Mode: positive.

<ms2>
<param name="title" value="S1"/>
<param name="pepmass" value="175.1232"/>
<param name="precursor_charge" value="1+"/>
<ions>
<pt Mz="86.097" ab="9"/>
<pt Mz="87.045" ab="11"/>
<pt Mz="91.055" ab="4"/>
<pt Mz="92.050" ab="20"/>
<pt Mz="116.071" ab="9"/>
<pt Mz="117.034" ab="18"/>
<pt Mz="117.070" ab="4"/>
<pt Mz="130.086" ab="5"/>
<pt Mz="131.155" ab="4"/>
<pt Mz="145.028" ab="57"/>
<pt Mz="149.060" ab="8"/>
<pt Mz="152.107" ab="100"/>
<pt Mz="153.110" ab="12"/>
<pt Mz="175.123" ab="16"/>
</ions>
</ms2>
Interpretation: Best ion formula, uncertain: C11H15N2+. The call may need more than this one scan. Some main peaks are unassigned, so the spectrum may be mixed. RT 148 s.

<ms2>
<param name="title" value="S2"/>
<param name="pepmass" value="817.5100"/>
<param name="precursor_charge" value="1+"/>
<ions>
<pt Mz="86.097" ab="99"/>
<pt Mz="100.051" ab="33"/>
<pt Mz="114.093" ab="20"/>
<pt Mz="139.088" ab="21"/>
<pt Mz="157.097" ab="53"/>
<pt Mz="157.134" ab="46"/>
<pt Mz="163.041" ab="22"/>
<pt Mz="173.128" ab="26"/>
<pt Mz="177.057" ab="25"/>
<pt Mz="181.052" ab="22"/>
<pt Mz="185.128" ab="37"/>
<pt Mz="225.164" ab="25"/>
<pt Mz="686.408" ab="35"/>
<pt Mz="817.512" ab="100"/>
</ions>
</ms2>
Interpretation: Small ions: 100.051 C3H6N3O+, 86.097 C5H12N+. RT 166 s.

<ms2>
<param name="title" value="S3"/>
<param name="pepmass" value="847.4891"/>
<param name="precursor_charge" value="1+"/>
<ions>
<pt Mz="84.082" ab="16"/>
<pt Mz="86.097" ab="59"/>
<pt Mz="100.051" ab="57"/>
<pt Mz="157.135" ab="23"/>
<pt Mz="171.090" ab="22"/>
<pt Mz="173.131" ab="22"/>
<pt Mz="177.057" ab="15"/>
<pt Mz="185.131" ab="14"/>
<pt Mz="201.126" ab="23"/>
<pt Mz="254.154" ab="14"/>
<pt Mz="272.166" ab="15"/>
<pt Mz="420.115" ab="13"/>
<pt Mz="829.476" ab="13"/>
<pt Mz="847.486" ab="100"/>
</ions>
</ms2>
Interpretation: Small ions: 100.051 C3H6N3O+, 86.097 C5H12N+. RT 157 s.

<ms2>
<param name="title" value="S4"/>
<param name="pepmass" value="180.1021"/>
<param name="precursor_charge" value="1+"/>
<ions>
<pt Mz="92.050" ab="4"/>
<pt Mz="152.107" ab="100" ann="C9H14NO+ loss of CO"/>
<pt Mz="153.110" ab="12"/>
<pt Mz="180.102" ab="72" ann="C10H14NO2+ precursor"/>
</ions>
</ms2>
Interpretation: Tentatively fusaric acid, CCCCc1ccc(C(=O)O)nc1 (C10H13NO2, [M+H]+). Likely class: Pyridines and derivatives. Confidence 0.57. RT 162 s.
Ranked candidates for C10H13NO2 [M+H]+: fusaric acid, CCCCc1ccc(C(=O)O)nc1, p=57%; none of these, p=43%

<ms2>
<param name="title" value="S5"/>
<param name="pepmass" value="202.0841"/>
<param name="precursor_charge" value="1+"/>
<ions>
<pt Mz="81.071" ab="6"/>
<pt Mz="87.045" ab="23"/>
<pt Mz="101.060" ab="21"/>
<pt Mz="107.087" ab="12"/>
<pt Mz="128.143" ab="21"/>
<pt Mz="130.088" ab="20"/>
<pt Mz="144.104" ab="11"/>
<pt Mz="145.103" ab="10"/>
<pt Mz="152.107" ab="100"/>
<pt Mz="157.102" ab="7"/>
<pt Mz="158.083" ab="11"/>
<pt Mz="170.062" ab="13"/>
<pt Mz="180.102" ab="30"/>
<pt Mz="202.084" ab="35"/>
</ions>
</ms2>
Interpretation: Composition C10H13NNaO2+; not identified further. Another ion of the same compound would help confirm this. Some main peaks are unassigned, so the spectrum may be mixed. RT 150 s.

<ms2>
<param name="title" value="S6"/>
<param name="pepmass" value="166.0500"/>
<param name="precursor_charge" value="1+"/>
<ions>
<pt Mz="84.960" ab="8"/>
<pt Mz="93.070" ab="1"/>
<pt Mz="95.050" ab="9" ann="C6H7O+ loss of C2HNO2"/>
<pt Mz="102.971" ab="2"/>
<pt Mz="107.086" ab="1"/>
<pt Mz="110.060" ab="5" ann="C6H8NO+ loss of C2O2"/>
<pt Mz="121.102" ab="2"/>
<pt Mz="122.060" ab="8" ann="C7H8NO+ loss of CO2"/>
<pt Mz="123.044" ab="10" ann="C7H7O2+ loss of HNCO"/>
<pt Mz="124.049" ab="1"/>
<pt Mz="138.055" ab="3" ann="C7H8NO2+ loss of CO"/>
<pt Mz="141.055" ab="2"/>
<pt Mz="151.026" ab="3" ann="C7H5NO3+•"/>
<pt Mz="166.050" ab="100" ann="C8H8NO3+ precursor"/>
</ions>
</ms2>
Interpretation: [M+H]+ of C8H7NO3; a weak lead is Coixol, COc1ccc2nc(O)oc2c1 or something close to it. Likely class: Benzoxazoles. Confidence 0.68. RT 149 s.
Ranked candidates for C8H7NO3 [M+H]+: Coixol, COc1ccc2nc(O)oc2c1, p=40%; 5-methoxy-3H-1,3-benzoxazol-2-one, COc1ccc2oc(=O)[nH]c2c1, p=5%; none of these, p=55%

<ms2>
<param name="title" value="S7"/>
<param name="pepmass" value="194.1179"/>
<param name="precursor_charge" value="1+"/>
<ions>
<pt Mz="105.070" ab="3"/>
<pt Mz="135.044" ab="5" ann="C8H7O2+ loss of C3H9N"/>
<pt Mz="145.028" ab="7"/>
<pt Mz="150.055" ab="7" ann="C8H8NO2+ loss of C3H8"/>
<pt Mz="150.091" ab="4"/>
<pt Mz="161.060" ab="3"/>
<pt Mz="166.050" ab="29"/>
<pt Mz="166.123" ab="100" ann="C10H16NO+ loss of CO"/>
<pt Mz="167.054" ab="3"/>
<pt Mz="167.126" ab="14"/>
<pt Mz="168.102" ab="9" ann="C9H14NO2+ loss of C2H2"/>
<pt Mz="177.055" ab="10"/>
<pt Mz="178.049" ab="8"/>
<pt Mz="194.118" ab="75" ann="C11H16NO2+ precursor"/>
</ions>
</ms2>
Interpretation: Ion C11H16NO2+, likely [M+H]+ of C11H15NO2; structure open. Confidence 0.80. RT 166 s.
Ranked candidates for C11H15NO2 [M+H]+: 4-(Diethylamino)salicylaldehyde, CCN(CC)c1ccc(C=O)c(O)c1, p=10%; N-(2-hydroxy-3,4,5,6-tetramethylphenyl)formamide, Cc1c(C)c(C)c(NC=O)c(O)c1C, p=8%; 5-pentan-2-ylpyridine-2-carboxylic acid, CCCC(C)c1ccc(C(=O)O)nc1, p=3%; none of these, p=79%

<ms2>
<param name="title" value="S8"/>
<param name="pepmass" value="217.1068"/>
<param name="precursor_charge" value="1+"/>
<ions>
<pt Mz="83.050" ab="18" ann="C5H7O+ loss of C5H10O4"/>
<pt Mz="86.061" ab="7"/>
<pt Mz="87.045" ab="23" ann="C4H7O2+ loss of C6H10O3"/>
<pt Mz="89.060" ab="11" ann="C4H9O2+ loss of C6H8O3"/>
<pt Mz="101.060" ab="21" ann="C5H9O2+ loss of C5H8O3"/>
<pt Mz="111.044" ab="55" ann="C6H7O2+ loss of C4H10O3"/>
<pt Mz="129.055" ab="23" ann="C6H9O3+ loss of C4H8O2"/>
<pt Mz="155.070" ab="100" ann="C8H11O3+ loss of C2H6O2"/>
<pt Mz="156.076" ab="10"/>
<pt Mz="158.081" ab="39"/>
<pt Mz="173.081" ab="84" ann="C8H13O4+ loss of C2H4O"/>
<pt Mz="174.084" ab="10"/>
<pt Mz="199.097" ab="10" ann="C10H15O4+ loss of H2O"/>
<pt Mz="217.107" ab="68" ann="C10H17O5+ precursor"/>
</ions>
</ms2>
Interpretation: [M+H]+ of C10H16O5; a weak lead is Lactone G (AA-DEG), O=C1CCCCC(=O)OCCOCCO1 or something close to it. Confidence 0.61. RT 163 s.
Ranked candidates for C10H16O5 [M+H]+: Lactone G (AA-DEG), O=C1CCCCC(=O)OCCOCCO1, p=30%; none of these, p=70%

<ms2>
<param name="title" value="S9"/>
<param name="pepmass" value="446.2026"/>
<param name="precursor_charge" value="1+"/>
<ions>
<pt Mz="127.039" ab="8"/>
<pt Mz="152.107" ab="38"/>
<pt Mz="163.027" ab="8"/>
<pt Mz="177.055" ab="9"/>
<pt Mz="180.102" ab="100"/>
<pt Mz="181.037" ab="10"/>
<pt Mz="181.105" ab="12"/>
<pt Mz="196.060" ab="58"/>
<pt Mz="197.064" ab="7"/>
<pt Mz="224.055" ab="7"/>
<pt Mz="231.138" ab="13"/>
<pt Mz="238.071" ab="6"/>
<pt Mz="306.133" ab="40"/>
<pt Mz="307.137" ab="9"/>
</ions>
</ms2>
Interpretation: Small ions: 127.039 C6H7O3+. Candidate ion formulas, none certain: C21H36NO5S2+ (score 0.12, explains 100%). RT 161 s.

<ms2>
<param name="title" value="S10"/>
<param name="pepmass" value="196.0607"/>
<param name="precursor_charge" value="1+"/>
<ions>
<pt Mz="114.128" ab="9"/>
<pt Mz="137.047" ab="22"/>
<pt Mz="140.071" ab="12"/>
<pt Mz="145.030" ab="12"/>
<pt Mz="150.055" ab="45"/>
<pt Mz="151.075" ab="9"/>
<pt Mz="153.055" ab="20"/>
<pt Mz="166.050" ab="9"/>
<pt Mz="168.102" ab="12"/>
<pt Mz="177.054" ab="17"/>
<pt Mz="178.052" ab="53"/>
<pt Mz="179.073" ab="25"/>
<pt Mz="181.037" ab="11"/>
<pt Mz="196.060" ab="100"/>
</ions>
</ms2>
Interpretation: Ion C9H10NO4+, likely [M+H]+ of C9H9NO4; structure open. RT 162 s.

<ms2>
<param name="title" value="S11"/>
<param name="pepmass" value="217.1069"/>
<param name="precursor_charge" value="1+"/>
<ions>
<pt Mz="83.050" ab="16" ann="C5H7O+ loss of C5H10O4"/>
<pt Mz="87.045" ab="12" ann="C4H7O2+ loss of C6H10O3"/>
<pt Mz="89.060" ab="10" ann="C4H9O2+ loss of C6H8O3"/>
<pt Mz="101.060" ab="15" ann="C5H9O2+ loss of C5H8O3"/>
<pt Mz="111.044" ab="57" ann="C6H7O2+ loss of C4H10O3"/>
<pt Mz="127.076" ab="4" ann="C7H11O2+ loss of C3H6O3"/>
<pt Mz="129.055" ab="24" ann="C6H9O3+ loss of C4H8O2"/>
<pt Mz="155.070" ab="100" ann="C8H11O3+ loss of C2H6O2"/>
<pt Mz="156.074" ab="11"/>
<pt Mz="158.081" ab="19"/>
<pt Mz="173.081" ab="93" ann="C8H13O4+ loss of C2H4O"/>
<pt Mz="174.084" ab="11"/>
<pt Mz="199.096" ab="11" ann="C10H15O4+ loss of H2O"/>
<pt Mz="217.107" ab="74" ann="C10H17O5+ precursor"/>
</ions>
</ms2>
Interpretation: [M+H]+ of C10H16O5; a weak lead is Lactone G (AA-DEG), O=C1CCCCC(=O)OCCOCCO1 or something close to it. Confidence 0.62. RT 156 s.
Ranked candidates for C10H16O5 [M+H]+: Lactone G (AA-DEG), O=C1CCCCC(=O)OCCOCCO1, p=31%; none of these, p=69%

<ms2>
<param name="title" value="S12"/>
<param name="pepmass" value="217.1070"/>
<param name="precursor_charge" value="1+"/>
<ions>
<pt Mz="83.050" ab="15" ann="C5H7O+ loss of C5H10O4"/>
<pt Mz="87.045" ab="8" ann="C4H7O2+ loss of C6H10O3"/>
<pt Mz="89.060" ab="12" ann="C4H9O2+ loss of C6H8O3"/>
<pt Mz="101.060" ab="15" ann="C5H9O2+ loss of C5H8O3"/>
<pt Mz="111.044" ab="59" ann="C6H7O2+ loss of C4H10O3"/>
<pt Mz="127.076" ab="4" ann="C7H11O2+ loss of C3H6O3"/>
<pt Mz="129.055" ab="25" ann="C6H9O3+ loss of C4H8O2"/>
<pt Mz="155.070" ab="100" ann="C8H11O3+ loss of C2H6O2"/>
<pt Mz="156.074" ab="10"/>
<pt Mz="158.081" ab="10"/>
<pt Mz="173.081" ab="92" ann="C8H13O4+ loss of C2H4O"/>
<pt Mz="174.084" ab="10"/>
<pt Mz="199.096" ab="10" ann="C10H15O4+ loss of H2O"/>
<pt Mz="217.107" ab="74" ann="C10H17O5+ precursor"/>
</ions>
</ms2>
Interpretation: [M+H]+ of C10H16O5; a weak lead is Lactone G (AA-DEG), O=C1CCCCC(=O)OCCOCCO1 or something close to it. Confidence 0.63. RT 150 s.
Ranked candidates for C10H16O5 [M+H]+: Lactone G (AA-DEG), O=C1CCCCC(=O)OCCOCCO1, p=31%; none of these, p=69%

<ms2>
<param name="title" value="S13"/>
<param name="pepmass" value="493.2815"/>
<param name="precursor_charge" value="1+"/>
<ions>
<pt Mz="98.097" ab="12" ann="C6H12N+"/>
<pt Mz="112.112" ab="9" ann="C7H14N+"/>
<pt Mz="119.049" ab="10" ann="C8H7O+"/>
<pt Mz="120.057" ab="8" ann="C8H8O+•"/>
<pt Mz="155.118" ab="21" ann="C8H15N2O+"/>
<pt Mz="163.039" ab="28" ann="C9H7O3+"/>
<pt Mz="164.042" ab="7"/>
<pt Mz="209.081" ab="10" ann="C11H13O4+"/>
<pt Mz="229.202" ab="10" ann="C11H25N4O+"/>
<pt Mz="251.070" ab="13" ann="C16H11O3+"/>
<pt Mz="265.086" ab="36" ann="C17H13O3+"/>
<pt Mz="266.089" ab="7"/>
<pt Mz="464.257" ab="6" ann="C27H34N3O4+ loss of CH3N"/>
<pt Mz="493.281" ab="100" ann="C28H37N4O4+ precursor"/>
</ions>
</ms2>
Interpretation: [M+H]+ of C28H36N4O4; a weak lead is O=C1C2c3cc(ccc3OC2c2ccc(O)cc2)C2CC(O)=NCCCN1CCCCNCCCN2 or something close to it. This scan alone may not settle the call. Confidence 0.51. RT 157 s.
Ranked candidates for C28H36N4O4 [M+H]+: O=C1C2c3cc(ccc3OC2c2ccc(O)cc2)C2CC(O)=NCCCN1CCCCNCCCN2, p=30%; O=C1CC2NCCCCNCCCN(CCCN1)C(=O)C1c3cc2ccc3OC1c1ccc(O)cc1, p=7%; O=C1CC2NCCCNCCCCN(CCCN1)C(=O)C=Cc1ccc(O)c(c1)Oc1ccc2cc1, p=6%; O=C1CC2NCCCNCCCCN(CCCN1)C(=O)C1c3c(cccc32)OC1c1ccc(O)cc1, p=5%; none of these, p=52%

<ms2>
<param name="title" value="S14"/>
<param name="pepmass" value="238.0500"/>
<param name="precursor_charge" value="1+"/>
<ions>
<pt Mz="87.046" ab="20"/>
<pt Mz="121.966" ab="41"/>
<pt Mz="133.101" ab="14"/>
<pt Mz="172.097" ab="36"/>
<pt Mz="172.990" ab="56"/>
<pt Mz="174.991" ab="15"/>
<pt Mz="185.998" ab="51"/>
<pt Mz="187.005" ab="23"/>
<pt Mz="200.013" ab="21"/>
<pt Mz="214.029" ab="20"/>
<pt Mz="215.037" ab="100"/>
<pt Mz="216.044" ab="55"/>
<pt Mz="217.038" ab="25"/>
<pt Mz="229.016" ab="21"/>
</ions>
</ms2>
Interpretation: No confident match or formula. RT 160 s.

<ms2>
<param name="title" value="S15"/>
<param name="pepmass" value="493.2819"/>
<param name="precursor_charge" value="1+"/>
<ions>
<pt Mz="98.097" ab="9" ann="C6H12N+"/>
<pt Mz="112.112" ab="8" ann="C7H14N+"/>
<pt Mz="119.049" ab="12" ann="C8H7O+"/>
<pt Mz="120.058" ab="8" ann="C8H8O+•"/>
<pt Mz="155.118" ab="23" ann="C8H15N2O+"/>
<pt Mz="163.039" ab="13" ann="C9H7O3+"/>
<pt Mz="208.064" ab="8" ann="C13H8N2O+•"/>
<pt Mz="229.122" ab="8" ann="C13H15N3O+•"/>
<pt Mz="229.202" ab="12" ann="C11H25N4O+"/>
<pt Mz="251.070" ab="14" ann="C16H11O3+"/>
<pt Mz="265.086" ab="35" ann="C17H13O3+"/>
<pt Mz="266.089" ab="10"/>
<pt Mz="464.254" ab="8" ann="C27H34N3O4+ loss of CH3N"/>
<pt Mz="493.281" ab="100" ann="C28H37N4O4+ precursor"/>
</ions>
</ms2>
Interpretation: [M+H]+ of C28H36N4O4; a weak lead is O=C1C2c3cc(ccc3OC2c2ccc(O)cc2)C2CC(O)=NCCCN1CCCCNCCCN2 or something close to it. Likely class: 2-arylbenzofuran flavonoids. Confidence 0.51. RT 151 s.
Ranked candidates for C28H36N4O4 [M+H]+: O=C1C2c3cc(ccc3OC2c2ccc(O)cc2)C2CC(O)=NCCCN1CCCCNCCCN2, p=37%; O=C1CC2NCCCCNCCCN(CCCN1)C(=O)C1c3cc2ccc3OC1c1ccc(O)cc1, p=8%; O=C1CC2NCCCNCCCCN(CCCN1)C(=O)C=Cc1ccc(O)c(c1)Oc1ccc2cc1, p=8%; O=C1CC2NCCCNCCCCN(CCCN1)C(=O)C1c3c(cccc32)OC1c1ccc(O)cc1, p=6%; none of these, p=41%

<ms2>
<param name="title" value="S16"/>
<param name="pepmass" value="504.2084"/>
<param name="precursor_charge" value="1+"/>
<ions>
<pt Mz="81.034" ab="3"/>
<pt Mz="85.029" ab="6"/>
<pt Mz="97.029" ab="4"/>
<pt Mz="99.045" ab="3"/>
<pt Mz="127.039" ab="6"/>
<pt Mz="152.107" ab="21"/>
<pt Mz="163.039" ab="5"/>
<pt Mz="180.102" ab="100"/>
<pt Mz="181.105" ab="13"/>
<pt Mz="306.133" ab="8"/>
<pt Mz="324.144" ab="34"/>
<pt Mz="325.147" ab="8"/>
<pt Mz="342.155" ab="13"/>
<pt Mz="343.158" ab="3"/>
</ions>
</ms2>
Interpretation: Neutral losses: C12H20O10 to 180.102. Small ions: 127.039 C6H7O3+, 85.029 C4H5O2+. Candidate ion formulas, none certain: C23H38NO7S2+ (score 0.16, explains 97%). RT 155 s.

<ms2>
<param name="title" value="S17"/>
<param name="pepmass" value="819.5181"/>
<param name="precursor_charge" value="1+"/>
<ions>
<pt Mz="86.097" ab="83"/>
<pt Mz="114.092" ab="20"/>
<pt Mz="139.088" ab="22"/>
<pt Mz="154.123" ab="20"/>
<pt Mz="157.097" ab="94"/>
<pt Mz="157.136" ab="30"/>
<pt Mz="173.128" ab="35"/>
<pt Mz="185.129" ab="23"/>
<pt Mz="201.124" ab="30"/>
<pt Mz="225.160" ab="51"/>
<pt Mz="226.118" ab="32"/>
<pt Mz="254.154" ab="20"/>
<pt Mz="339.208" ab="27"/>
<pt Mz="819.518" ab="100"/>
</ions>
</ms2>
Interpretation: Small ions: 154.123 C9H16NO+, 114.092 C6H12NO+, 86.097 C5H12N+. RT 163 s.

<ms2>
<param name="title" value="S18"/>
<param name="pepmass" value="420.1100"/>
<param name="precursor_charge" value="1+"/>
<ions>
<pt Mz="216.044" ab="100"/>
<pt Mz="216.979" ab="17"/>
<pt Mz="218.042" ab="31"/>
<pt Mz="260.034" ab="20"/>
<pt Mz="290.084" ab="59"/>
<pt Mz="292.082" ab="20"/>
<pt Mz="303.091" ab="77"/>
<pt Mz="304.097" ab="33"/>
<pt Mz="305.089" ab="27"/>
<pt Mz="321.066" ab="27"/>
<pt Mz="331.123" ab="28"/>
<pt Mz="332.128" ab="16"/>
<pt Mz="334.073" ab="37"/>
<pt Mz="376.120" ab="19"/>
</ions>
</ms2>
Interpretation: Neutral losses: CO2 to 376.120. Candidate ion formulas, none certain: C18H21F3NO5S+ (score 0.73, explains 100%). The first would be C18H20F3NO5S as [M+H]+. Under C18H21F3NO5S+: main product ions: 376.120 C17H21F3NO3S+, 334.073 C14H15F3NO3S+, 332.128 C16H21F3NOS+. RT 154 s.

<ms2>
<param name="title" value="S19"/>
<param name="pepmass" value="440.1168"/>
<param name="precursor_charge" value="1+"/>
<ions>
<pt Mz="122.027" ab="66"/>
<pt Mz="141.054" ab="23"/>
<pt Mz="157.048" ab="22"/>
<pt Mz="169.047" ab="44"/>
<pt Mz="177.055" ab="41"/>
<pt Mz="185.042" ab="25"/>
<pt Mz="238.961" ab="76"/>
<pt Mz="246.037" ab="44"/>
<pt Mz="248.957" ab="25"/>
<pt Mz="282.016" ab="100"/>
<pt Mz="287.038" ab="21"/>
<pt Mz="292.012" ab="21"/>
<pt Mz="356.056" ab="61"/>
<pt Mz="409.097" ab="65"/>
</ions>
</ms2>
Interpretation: Best ion formula, uncertain: C17H23NNaO11+. This scan alone may not settle the call. RT 160 s.

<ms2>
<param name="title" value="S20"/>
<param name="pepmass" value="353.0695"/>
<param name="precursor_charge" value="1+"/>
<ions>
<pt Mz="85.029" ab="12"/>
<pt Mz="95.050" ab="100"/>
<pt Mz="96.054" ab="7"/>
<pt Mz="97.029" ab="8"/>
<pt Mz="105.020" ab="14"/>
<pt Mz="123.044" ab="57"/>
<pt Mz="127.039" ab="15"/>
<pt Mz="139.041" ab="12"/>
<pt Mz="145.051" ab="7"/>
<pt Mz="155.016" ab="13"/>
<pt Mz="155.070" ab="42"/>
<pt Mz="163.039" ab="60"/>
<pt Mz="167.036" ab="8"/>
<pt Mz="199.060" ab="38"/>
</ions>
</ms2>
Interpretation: Small ions: 145.051 C7H5N4+, 127.039 C6H7O3+, 123.044 C7H7O2+, 97.029 C5H5O2+, 95.050 C6H7O+, 85.029 C4H5O2+. RT 152 s.

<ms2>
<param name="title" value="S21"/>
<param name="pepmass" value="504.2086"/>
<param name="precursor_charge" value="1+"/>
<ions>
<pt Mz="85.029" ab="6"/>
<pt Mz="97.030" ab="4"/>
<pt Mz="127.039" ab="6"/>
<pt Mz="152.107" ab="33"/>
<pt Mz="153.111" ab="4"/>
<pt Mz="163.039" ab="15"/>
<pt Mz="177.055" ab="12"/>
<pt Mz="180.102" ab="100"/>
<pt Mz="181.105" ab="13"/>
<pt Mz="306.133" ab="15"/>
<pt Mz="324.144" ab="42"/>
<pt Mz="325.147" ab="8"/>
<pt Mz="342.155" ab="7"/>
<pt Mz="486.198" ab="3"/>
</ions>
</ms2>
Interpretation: Small ions: 127.039 C6H7O3+, 85.029 C4H5O2+. Candidate ion formulas, none certain: C23H38NO7S2+ (score 0.33, explains 91%). RT 166 s.

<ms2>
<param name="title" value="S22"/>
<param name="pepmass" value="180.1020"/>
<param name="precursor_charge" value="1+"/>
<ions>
<pt Mz="92.050" ab="3"/>
<pt Mz="152.107" ab="100" ann="C9H14NO+ loss of CO"/>
<pt Mz="153.110" ab="12"/>
<pt Mz="180.102" ab="75" ann="C10H14NO2+ precursor"/>
</ions>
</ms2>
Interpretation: Tentatively fusaric acid, CCCCc1ccc(C(=O)O)nc1 (C10H13NO2, [M+H]+). Likely class: Pyridines and derivatives. Confidence 0.57. RT 150 s.
Ranked candidates for C10H13NO2 [M+H]+: fusaric acid, CCCCc1ccc(C(=O)O)nc1, p=57%; none of these, p=43%

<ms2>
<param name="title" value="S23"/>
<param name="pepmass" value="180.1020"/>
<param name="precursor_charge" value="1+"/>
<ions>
<pt Mz="92.050" ab="4"/>
<pt Mz="152.107" ab="100" ann="C9H14NO+ loss of CO"/>
<pt Mz="153.110" ab="12"/>
<pt Mz="180.102" ab="74" ann="C10H14NO2+ precursor"/>
</ions>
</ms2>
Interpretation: Tentatively fusaric acid, CCCCc1ccc(C(=O)O)nc1 (C10H13NO2, [M+H]+). Likely class: Pyridines and derivatives. Confidence 0.57. RT 156 s.
Ranked candidates for C10H13NO2 [M+H]+: fusaric acid, CCCCc1ccc(C(=O)O)nc1, p=57%; none of these, p=43%

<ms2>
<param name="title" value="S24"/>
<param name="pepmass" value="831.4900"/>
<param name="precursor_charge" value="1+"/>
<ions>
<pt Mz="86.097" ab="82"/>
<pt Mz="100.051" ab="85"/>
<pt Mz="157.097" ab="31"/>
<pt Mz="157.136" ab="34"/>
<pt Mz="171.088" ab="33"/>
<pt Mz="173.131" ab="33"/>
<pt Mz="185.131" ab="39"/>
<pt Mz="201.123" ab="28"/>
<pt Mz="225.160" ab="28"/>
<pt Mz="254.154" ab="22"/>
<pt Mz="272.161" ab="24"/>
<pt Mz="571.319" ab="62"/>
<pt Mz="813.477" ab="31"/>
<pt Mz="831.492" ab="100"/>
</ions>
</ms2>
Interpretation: Small ions: 171.088 C6H11N4O2+, 157.097 C7H13N2O2+, 100.051 C3H6N3O+, 86.097 C5H12N+. RT 157 s.

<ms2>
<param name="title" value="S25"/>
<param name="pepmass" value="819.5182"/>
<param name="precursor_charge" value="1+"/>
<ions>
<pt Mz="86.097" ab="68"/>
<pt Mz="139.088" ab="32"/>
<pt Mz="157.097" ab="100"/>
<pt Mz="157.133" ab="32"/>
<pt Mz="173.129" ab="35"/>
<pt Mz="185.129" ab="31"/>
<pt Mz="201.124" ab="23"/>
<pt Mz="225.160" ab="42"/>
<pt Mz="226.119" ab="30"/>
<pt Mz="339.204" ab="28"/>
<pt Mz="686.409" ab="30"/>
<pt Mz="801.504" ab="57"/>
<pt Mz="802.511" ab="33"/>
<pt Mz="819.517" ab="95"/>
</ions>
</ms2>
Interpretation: Small ions: 86.097 C5H12N+. RT 155 s.

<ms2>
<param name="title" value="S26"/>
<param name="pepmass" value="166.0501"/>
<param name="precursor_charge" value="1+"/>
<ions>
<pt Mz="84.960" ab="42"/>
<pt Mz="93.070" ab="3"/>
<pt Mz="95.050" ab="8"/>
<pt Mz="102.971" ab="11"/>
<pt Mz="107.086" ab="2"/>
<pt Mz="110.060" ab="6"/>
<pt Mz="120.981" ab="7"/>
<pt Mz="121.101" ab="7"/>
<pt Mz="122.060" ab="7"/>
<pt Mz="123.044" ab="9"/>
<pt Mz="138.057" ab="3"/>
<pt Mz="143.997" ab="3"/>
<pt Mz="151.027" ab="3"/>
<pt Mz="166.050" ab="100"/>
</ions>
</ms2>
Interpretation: Likely calcium adduct ion: CaC2H12N3O3+. Confidence 0.59. RT 167 s.

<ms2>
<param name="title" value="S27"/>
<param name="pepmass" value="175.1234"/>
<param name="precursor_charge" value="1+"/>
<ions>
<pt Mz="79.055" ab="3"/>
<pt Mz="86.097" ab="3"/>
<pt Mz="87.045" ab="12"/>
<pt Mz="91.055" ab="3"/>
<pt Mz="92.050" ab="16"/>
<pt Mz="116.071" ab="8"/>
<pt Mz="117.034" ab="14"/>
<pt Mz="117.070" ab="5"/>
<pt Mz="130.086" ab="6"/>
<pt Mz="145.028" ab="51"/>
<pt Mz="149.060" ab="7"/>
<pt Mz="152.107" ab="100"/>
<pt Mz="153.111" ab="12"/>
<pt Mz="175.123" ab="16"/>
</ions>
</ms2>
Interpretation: Small ions: 92.050 C6H6N+. RT 154 s.

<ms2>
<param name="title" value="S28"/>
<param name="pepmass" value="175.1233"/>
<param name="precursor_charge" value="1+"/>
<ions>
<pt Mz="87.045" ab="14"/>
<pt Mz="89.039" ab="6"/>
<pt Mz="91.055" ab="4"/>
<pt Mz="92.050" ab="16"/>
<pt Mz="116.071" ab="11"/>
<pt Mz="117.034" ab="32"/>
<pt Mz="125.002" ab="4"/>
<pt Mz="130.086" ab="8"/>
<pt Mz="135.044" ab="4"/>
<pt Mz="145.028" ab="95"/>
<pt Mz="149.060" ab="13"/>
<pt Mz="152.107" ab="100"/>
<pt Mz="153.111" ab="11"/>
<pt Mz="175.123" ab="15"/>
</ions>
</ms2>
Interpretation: Small ions: 92.050 C6H6N+, 89.039 C7H5+. RT 159 s.

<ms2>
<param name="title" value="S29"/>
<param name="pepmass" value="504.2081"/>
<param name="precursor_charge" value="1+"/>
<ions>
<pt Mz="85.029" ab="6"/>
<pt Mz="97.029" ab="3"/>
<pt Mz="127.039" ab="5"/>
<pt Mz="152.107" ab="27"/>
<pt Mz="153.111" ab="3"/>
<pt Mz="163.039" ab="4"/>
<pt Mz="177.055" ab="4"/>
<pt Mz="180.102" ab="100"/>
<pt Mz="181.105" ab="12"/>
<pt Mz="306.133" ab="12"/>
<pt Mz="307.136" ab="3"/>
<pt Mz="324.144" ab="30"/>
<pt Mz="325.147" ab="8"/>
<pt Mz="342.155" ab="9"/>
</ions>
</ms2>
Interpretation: Candidate ion formulas, none certain: C23H38NO7S2+ (score 0.75, explains 97%). The first would be C23H37NO7S2 as [M+H]+. Under C23H38NO7S2+: assigned ions: 342.155 C16H24NO7+, 324.144 C16H22NO6+, 306.133 C16H20NO5+, 180.102 C10H14NO2+, 163.039 C9H7O3+, 152.107 C9H14NO+, 127.039 C6H7O3+, 85.029 C4H5O2+. RT 160 s.

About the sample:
Species: Zea mays
MS platform: Q-Exactive
Sample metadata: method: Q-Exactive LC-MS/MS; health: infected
Data set: 3D-Maize I
